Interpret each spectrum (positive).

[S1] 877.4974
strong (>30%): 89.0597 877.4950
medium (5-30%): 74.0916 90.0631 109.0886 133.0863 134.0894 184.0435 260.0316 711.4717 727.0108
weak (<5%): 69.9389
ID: Tentatively OCCOCCOCCOCCOCCOCCOCCOCCOCCOCCOCCOCCOCCOCCOCCOCCOCCOCCOCCO (C38H78O20, [M+Na]+). Another ion of the same compound would help confirm this. Retention time: 2.4 min.
Assigned peaks: m/z 877.4950 precursor; m/z 260.0316 C13H8O6+•; m/z 89.0597 C4H9O2+

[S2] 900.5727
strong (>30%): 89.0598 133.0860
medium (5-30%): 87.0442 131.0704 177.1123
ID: Best ion formula, uncertain: C40H86NO20+. Retention time: 2.4 min.
Assigned peaks: m/z 177.1123 C8H17O4+; m/z 131.0704 C6H11O3+; m/z 89.0598 C4H9O2+; m/z 87.0442 C4H7O2+

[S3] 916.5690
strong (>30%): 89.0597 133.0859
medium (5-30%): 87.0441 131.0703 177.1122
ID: [M+NH4]+ of C40H82O21, probably OCCOCCOCCOCCOCCOCCOCCOCCOCCOCCOCCOCCOCCOCCOCCOCCOCCOCCOCCOCCO. Class: Organooxygen compounds. Retention time: 2.4 min.
Assigned peaks: m/z 177.1122 C8H17O4+ (piece *CCOCCOCCOCCO); m/z 131.0703 C6H11O3+; m/z 89.0597 C4H9O2+ (piece *CCOCCO); m/z 87.0441 C4H7O2+
Chance of each structure for C40H82O21 [M+NH4]+: OCCOCCOCCOCCOCCOCCOCCOCCOCCOCCOCCOCCOCCOCCOCCOCCOCCOCCOCCOCCO: 77%; not listed: 23%

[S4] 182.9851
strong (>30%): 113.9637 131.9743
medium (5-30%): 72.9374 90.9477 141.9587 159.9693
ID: Likely inorganic or metal-containing ion. Retention time: 2.4 min.

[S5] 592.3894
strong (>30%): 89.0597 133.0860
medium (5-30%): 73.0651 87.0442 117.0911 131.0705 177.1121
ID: Tentatively CCOCCOCCOCCOCCOCCOCCOCCOCCOCCOCCOCCOCCO (C26H54O13, [M+NH4]+). Class: Organooxygen compounds. Retention time: 2.5 min.
Assigned peaks: m/z 177.1121 C8H17O4+; m/z 131.0705 C6H11O3+; m/z 117.0911 C6H13O2+; m/z 89.0597 C4H9O2+; m/z 87.0442 C4H7O2+; m/z 73.0651 C4H9O+
Chance of each structure for C26H54O13 [M+NH4]+: CCOCCOCCOCCOCCOCCOCCOCCOCCOCCOCCOCCOCCO: 61%; not listed: 39%

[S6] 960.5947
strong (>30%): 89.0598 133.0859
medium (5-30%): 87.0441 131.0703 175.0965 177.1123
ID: [M+NH4]+ of C42H86O22, probably OCCOCCOCCOCCOCCOCCOCCOCCOCCOCCOCCOCCOCCOCCOCCOCCOCCOCCOCCOCCOCCO. Class: Organooxygen compounds. Retention time: 2.5 min.
Assigned peaks: m/z 177.1123 C8H17O4+ (piece *CCOCCOCCOCCO); m/z 175.0965 C8H15O4+; m/z 131.0703 C6H11O3+; m/z 89.0598 C4H9O2+ (piece *CCOCCO); m/z 87.0441 C4H7O2+
Chance of each structure for C42H86O22 [M+NH4]+: OCCOCCOCCOCCOCCOCCOCCOCCOCCOCCOCCOCCOCCOCCOCCOCCOCCOCCOCCOCCOCCO: 77%; not listed: 23%

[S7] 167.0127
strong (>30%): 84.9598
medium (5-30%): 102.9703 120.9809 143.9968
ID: Probably not a sample metabolite as such: calcium adduct ion, CaC5H7N2O2+. Retention time: 2.5 min.

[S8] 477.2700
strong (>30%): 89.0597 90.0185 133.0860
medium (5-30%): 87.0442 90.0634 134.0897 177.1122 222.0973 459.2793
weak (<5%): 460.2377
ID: Low-mass fragments fit 89.0597 C4H9O2+, 87.0442 C4H7O2+. Retention time: 2.5 min.

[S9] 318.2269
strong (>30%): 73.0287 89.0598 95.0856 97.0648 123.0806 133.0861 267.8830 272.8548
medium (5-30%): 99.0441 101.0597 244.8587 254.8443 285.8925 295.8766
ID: Likely formula C16H28O5 ([M+NH4]+, ion C16H32NO5+). A better scan would help confirm this. Retention time: 2.5 min.
Assigned peaks: m/z 123.0806 C8H11O+; m/z 101.0597 C5H9O2+; m/z 99.0441 C5H7O2+; m/z 97.0648 C6H9O+; m/z 95.0856 C7H11+; m/z 89.0598 C4H9O2+; m/z 73.0287 C3H5O2+

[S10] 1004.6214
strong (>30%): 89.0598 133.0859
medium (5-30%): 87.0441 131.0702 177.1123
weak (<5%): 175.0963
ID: [M+NH4]+ of C44H90O23, probably OCCOCCOCCOCCOCCOCCOCCOCCOCCOCCOCCOCCOCCOCCOCCOCCOCCOCCOCCOCCOCCOCCO. Class: Organooxygen compounds. Retention time: 2.5 min.
Assigned peaks: m/z 177.1123 C8H17O4+ (piece *CCOCCOCCOCCO); m/z 175.0963 C8H15O4+; m/z 131.0702 C6H11O3+; m/z 89.0598 C4H9O2+ (piece *CCOCCO); m/z 87.0441 C4H7O2+
Chance of each structure for C44H90O23 [M+NH4]+: OCCOCCOCCOCCOCCOCCOCCOCCOCCOCCOCCOCCOCCOCCOCCOCCOCCOCCOCCOCCOCCOCCO: 75%; not listed: 25%

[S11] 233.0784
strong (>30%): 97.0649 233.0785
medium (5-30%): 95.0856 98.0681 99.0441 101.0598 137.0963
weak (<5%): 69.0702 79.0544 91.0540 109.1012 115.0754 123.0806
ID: Likely formula C11H14O4 ([M+Na]+, ion C11H14NaO4+). A better scan would help confirm this. Retention time: 2.5 min.
Assigned peaks: m/z 233.0785 precursor; m/z 137.0963 C9H13O+ loss of C2HNaO3; m/z 123.0806 C8H11O+; m/z 115.0754 C6H11O2+; m/z 109.1012 C8H13+; m/z 101.0598 C5H9O2+; m/z 99.0441 C5H7O2+; m/z 97.0649 C6H9O+; m/z 95.0856 C7H11+; m/z 91.0540 C7H7+; m/z 79.0544 C6H7+; m/z 69.0702 C5H9+

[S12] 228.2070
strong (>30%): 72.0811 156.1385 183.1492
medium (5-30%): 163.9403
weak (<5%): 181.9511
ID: Best ion formula, uncertain: C12H26N3O+. Retention time: 2.5 min.
Assigned peaks: m/z 183.1492 C10H19N2O+ loss of C2H7N; m/z 156.1385 C9H18NO+ loss of C3H8N2; m/z 72.0811 C4H10N+

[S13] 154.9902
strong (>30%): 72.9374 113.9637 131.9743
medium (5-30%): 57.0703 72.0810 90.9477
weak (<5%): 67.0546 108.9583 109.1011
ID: Likely inorganic or metal-containing ion. Retention time: 2.5 min.

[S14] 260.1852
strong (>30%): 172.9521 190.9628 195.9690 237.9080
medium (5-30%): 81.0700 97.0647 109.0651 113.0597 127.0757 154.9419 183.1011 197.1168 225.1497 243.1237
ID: Best ion formula, uncertain: C13H26NO4+. Retention time: 2.5 min.

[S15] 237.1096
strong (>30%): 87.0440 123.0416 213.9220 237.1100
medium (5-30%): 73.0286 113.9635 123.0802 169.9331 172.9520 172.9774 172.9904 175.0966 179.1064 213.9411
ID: Likely formula C11H18O4 ([M+Na]+, ion C11H18NaO4+). A better scan would help confirm this. Retention time: 2.5 min.
Assigned peaks: m/z 237.1100 precursor; m/z 179.1064 C11H15O2+ loss of H3NaO2; m/z 175.0966 C8H15O4+ loss of C3H3Na; m/z 123.0802 C8H11O+; m/z 123.0416 C5H8NaO2+; m/z 87.0440 C4H7O2+; m/z 73.0286 C3H5O2+

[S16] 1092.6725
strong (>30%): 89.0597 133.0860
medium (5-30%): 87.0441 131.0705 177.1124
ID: [M+NH4]+ of C48H98O25, probably OCCOCCOCCOCCOCCOCCOCCOCCOCCOCCOCCOCCOCCOCCOCCOCCOCCOCCOCCOCCOCCOCCOCCOCCO. Retention time: 2.5 min.
Assigned peaks: m/z 177.1124 C8H17O4+ (piece *CCOCCOCCOCCO); m/z 131.0705 C6H11O3+; m/z 89.0597 C4H9O2+ (piece *CCOCCO); m/z 87.0441 C4H7O2+
Chance of each structure for C48H98O25 [M+NH4]+: OCCOCCOCCOCCOCCOCCOCCOCCOCCOCCOCCOCCOCCOCCOCCOCCOCCOCCOCCOCCOCCOCCOCCOCCO: 71%; not listed: 29%

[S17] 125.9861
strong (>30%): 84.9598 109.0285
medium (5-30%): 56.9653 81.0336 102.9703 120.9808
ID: Probably not a sample metabolite as such: calcium adduct ion, CaC3H4NO2+. Retention time: 2.6 min.

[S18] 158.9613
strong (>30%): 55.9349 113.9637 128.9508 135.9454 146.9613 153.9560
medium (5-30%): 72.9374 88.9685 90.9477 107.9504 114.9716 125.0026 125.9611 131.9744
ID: Likely inorganic or metal-containing ion. Retention time: 2.6 min.

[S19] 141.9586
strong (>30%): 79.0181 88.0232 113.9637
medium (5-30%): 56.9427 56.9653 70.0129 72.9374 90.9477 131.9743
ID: Likely inorganic or metal-containing ion. Retention time: 2.6 min.

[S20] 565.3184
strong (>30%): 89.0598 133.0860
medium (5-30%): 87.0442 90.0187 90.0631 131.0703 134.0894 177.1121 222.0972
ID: Low-mass fragments fit 89.0598 C4H9O2+, 87.0442 C4H7O2+. Retention time: 2.6 min.

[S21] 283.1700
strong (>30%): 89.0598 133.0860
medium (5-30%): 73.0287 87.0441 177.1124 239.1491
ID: Low-mass fragments fit 89.0598 C4H9O2+, 87.0441 C4H7O2+, 73.0287 C3H5O2+. Retention time: 2.6 min.

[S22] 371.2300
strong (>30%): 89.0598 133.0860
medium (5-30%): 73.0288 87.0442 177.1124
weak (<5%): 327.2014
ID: Likely Octaethylene glycol, OCCOCCOCCOCCOCCOCCOCCOCCO or a close isomer (C16H34O9, [M+H]+). Retention time: 2.6 min.
Assigned peaks: m/z 327.2014 C14H31O8+ loss of C2H4O; m/z 177.1124 C8H17O4+; m/z 89.0598 C4H9O2+; m/z 87.0442 C4H7O2+; m/z 73.0288 C3H5O2+
Chance of each structure for C16H34O9 [M+H]+: Octaethylene glycol, OCCOCCOCCOCCOCCOCCOCCOCCO: 46%; not listed: 54%

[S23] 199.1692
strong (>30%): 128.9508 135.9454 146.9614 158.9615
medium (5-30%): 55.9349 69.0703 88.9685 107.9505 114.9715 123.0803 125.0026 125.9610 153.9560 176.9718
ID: Likely formula C12H22O2 ([M+H]+, ion C12H23O2+). Some main peaks are unassigned, so the spectrum may be mixed. Retention time: 2.6 min.

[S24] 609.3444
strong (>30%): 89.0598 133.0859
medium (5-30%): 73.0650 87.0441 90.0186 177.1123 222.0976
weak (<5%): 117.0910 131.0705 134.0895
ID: Best ion formula, uncertain: C40H46N2NaO2+. Another ion of the same compound would help confirm this. Retention time: 2.6 min.
Assigned peaks: m/z 117.0910 C6H13O2+; m/z 87.0441 C4H7O2+; m/z 73.0650 C4H9O+

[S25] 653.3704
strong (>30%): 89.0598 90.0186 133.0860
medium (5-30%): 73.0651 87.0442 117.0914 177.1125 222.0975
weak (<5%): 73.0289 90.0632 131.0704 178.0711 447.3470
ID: Low-mass fragments fit 117.0914 C6H13O2+, 89.0598 C4H9O2+, 87.0442 C4H7O2+, 73.0651 C4H9O+. Retention time: 2.7 min.

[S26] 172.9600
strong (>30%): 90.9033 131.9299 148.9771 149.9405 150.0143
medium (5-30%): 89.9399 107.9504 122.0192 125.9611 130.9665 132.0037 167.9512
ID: Likely inorganic or metal-containing ion. Retention time: 2.7 min.

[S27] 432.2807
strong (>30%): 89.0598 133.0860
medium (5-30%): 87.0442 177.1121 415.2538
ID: [M+NH4]+ of C18H38O10, probably Nonaethylene glycol, OCCOCCOCCOCCOCCOCCOCCOCCOCCO. Class: Organooxygen compounds. Retention time: 2.7 min.
Assigned peaks: m/z 415.2538 C18H39O10+ loss of NH3; m/z 177.1121 C8H17O4+ (piece *CCOCCOCCOCCO); m/z 89.0598 C4H9O2+ (piece *CCOCCO); m/z 87.0442 C4H7O2+
Chance of each structure for C18H38O10 [M+NH4]+: Nonaethylene glycol, OCCOCCOCCOCCOCCOCCOCCOCCOCCO: 88%; not listed: 12%

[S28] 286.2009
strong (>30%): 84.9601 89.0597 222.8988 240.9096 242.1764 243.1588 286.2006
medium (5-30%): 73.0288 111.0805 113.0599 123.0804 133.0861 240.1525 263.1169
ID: Best ion formula, uncertain: C15H28NO4+. A better scan would help confirm this. Retention time: 2.7 min.

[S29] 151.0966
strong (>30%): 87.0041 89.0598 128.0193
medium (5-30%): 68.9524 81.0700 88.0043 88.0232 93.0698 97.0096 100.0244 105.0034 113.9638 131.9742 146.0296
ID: Tentatively Triethylene glycol, OCCOCCOCCO (C6H14O4, [M+H]+). Some main peaks are unassigned, so the spectrum may be mixed. Retention time: 2.7 min.

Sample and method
Source given for the study: environmental samples
MS platform: Q Exactive
Preparation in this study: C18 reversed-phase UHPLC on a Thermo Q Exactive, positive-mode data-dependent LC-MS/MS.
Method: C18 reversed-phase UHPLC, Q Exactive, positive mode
Study: EMP 500 Metabolomics
